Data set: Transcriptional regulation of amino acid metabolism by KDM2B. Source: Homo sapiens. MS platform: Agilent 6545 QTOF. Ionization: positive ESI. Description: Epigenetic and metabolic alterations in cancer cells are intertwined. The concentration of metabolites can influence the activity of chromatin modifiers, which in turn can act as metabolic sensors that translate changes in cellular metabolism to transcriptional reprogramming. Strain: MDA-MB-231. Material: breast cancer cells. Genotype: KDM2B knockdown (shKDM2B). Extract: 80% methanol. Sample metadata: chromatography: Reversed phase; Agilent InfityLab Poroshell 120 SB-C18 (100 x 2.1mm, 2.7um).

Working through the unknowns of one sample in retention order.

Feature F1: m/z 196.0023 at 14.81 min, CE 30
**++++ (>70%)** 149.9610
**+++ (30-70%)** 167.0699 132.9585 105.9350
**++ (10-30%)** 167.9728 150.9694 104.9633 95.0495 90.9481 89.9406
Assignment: Likely inorganic or metal-containing ion. (p = 0.80)

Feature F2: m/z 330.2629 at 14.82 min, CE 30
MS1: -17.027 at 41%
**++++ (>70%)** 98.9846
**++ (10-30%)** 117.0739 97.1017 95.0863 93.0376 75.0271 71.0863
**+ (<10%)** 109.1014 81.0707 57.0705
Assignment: Ion C18H36NO4+, likely [M+NH4]+ of C18H32O4; structure open. Some main peaks are unassigned, so the spectrum may be mixed.

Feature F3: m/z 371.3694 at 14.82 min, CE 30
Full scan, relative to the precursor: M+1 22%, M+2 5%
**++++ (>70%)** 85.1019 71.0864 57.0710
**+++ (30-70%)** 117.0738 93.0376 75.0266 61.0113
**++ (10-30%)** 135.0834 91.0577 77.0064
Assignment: Small ions: 85.1019 C6H13+.
